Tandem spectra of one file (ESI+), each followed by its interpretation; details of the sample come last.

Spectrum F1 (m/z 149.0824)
67.0295=0.103 C3H3N2+ loss of C4H6N2
68.0327=0.119
68.0499=0.130 C4H6N+ loss of C3H3N3
69.0451=0.242 C3H5N2+ loss of C4H4N2
81.0450=0.176 C4H5N2+ loss of C3H4N2
82.0648=0.068 C5H8N+ loss of C2HN3
83.0604=0.139 C4H7N2+ loss of C3H2N2
88.8986=0.062
93.0450=0.069 C5H5N2+ loss of C2H4N2
107.0072=0.060
109.0763=0.204 C6H9N2+ loss of CN2
110.0716=0.940 C5H8N3+ loss of C2HN
111.0794=1.000
122.0714=0.093 C6H8N3+ loss of HCN
124.0874=0.262
124.8297=0.061
134.0714=0.262
Interpretation: Tentative composition C7H9N4+. Estimated probability 0.90. Retention 522 s.

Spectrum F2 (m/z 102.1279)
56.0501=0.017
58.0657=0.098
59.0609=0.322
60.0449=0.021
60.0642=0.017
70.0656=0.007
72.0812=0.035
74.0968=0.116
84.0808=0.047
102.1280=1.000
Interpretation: Composition C6H16N+; not identified further. Retention 522 s.

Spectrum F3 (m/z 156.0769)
56.0501=0.028
69.0451=0.270 C3H5N2+ loss of C3H5NO2
70.0654=0.034
72.0811=0.032
85.0593=0.034
87.0910=0.041
97.0647=0.043
97.0763=0.118 C5H9N2+ loss of CHNO2
98.0477=0.409
109.0763=0.057
110.0716=1.000 C5H8N3+ histidine immonium
111.0918=0.039
112.0870=0.052 C5H10N3+ loss of CO2
114.1027=0.120
138.0668=0.092 C6H8N3O+ loss of H2O
138.1029=0.089
139.0746=0.396 C6H9N3O+•
Interpretation: [M+H]+ of C6H9N3O2, probably histidine, NC(Cc1c[nH]cn1)C(=O)O. Estimated probability 0.78. Retention 522 s.
Possible structures for C6H9N3O2 [M+H]+ (probability): histidine, NC(Cc1c[nH]cn1)C(=O)O, p=0.78; none of these, p=0.22

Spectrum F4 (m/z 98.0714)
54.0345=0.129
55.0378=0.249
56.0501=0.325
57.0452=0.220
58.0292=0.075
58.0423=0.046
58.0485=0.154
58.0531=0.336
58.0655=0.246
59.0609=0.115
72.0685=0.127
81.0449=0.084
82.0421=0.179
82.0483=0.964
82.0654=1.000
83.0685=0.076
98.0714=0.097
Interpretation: Composition C4H8N3+; not identified further. Some main peaks are unassigned, so the spectrum may be mixed. Retention 524 s.

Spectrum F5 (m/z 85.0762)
58.0656=0.165 C3H8N+ loss of HCN
60.0315=0.044
68.0469=0.082
68.0499=0.582 C4H6N+ loss of NH3
85.0763=1.000 precursor
Interpretation: Likely formula C4H8N2 ([M+H]+, ion C4H9N2+). A better scan would help confirm this. Estimated probability 0.85. Retention 524 s.

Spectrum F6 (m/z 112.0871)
55.0548=0.043 C4H7+ loss of CH3N3
56.0501=0.220 C3H6N+ loss of C2H4N2
58.0657=0.128 C3H8N+ loss of C2H2N2
59.0610=0.073 C2H7N2+ loss of C3H3N
67.0295=0.162 C3H3N2+ loss of C2H7N
70.0655=0.706 C4H8N+ loss of CH2N2
71.0607=0.137 C3H7N2+ loss of C2H3N
71.0691=0.046
72.0641=0.032
72.0812=0.213 C4H10N+ loss of CN2
73.0400=0.091
73.0763=0.134 C3H9N2+ loss of C2HN
80.0498=0.056
82.0657=0.054
83.0607=0.063 C4H7N2+ loss of CH3N
84.0810=0.051
96.0809=0.594
97.0763=1.000
Interpretation: Likely formula C5H9N3 ([M+H]+, ion C5H10N3+). Estimated probability 0.87. Retention 525 s.

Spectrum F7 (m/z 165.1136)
54.0344=0.059 C3H4N+
56.0136=0.062
56.0502=0.064 C3H6N+
68.0495=0.038
81.0448=0.123 C4H5N2+ loss of C4H8N2
82.0529=0.078
83.0242=1.000
83.0562=0.064
83.0605=0.212 C4H7N2+ loss of C4H6N2
97.0759=0.073 C5H9N2+ loss of C3H4N2
107.0605=0.163 C6H7N2+ loss of C2H6N2
122.0721=0.222 C6H8N3+ loss of C2H5N
123.0796=0.089
123.0918=0.089 C7H11N2+ loss of CH2N2
124.0510=0.293
124.0876=0.997 C6H10N3+ loss of C2H3N
125.0824=0.643 C5H9N4+ loss of C3H4
136.0880=0.039
138.1026=0.053 C7H12N3+ loss of HCN
148.0871=0.330 C8H10N3+ loss of NH3
149.0821=0.088 C7H9N4+ loss of CH4
165.1139=0.639 precursor
Interpretation: Composition C8H13N4+; not identified further. Estimated probability 1.00. Retention 525 s.

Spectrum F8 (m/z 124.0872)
56.0499=0.094 C3H6N+ loss of C3H4N2
58.0657=0.348 C3H8N+ loss of C3H2N2
59.0609=0.439 C2H7N2+ loss of C4H3N
68.0500=0.605 C4H6N+ loss of C2H4N2
70.0655=0.241 C4H8N+ loss of C2H2N2
81.0449=0.278 C4H5N2+ loss of C2H5N
82.0654=0.515 C5H8N+ loss of CH2N2
83.0607=0.265 C4H7N2+ loss of C2H3N
84.0447=0.115
84.0558=0.171 C3H6N3+ loss of C3H4
84.0640=0.215
84.0809=0.254 C5H10N+ loss of CN2
85.0763=0.896 C4H9N2+ loss of C2HN
86.0840=0.363
95.0834=0.094
97.0758=0.111 C5H9N2+ loss of HCN
108.0818=0.090
109.0763=1.000
Interpretation: Composition C6H10N3+; not identified further. Estimated probability 0.92. Retention 526 s.

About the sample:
Sample origin: Homo sapiens
MS platform: Q Exactive
Method: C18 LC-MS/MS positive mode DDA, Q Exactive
Treatment: hydrogen peroxide bleaching
Material: tooth crown (enamel and dentin)
Study: phase 3 300 human teeth samples
Tags: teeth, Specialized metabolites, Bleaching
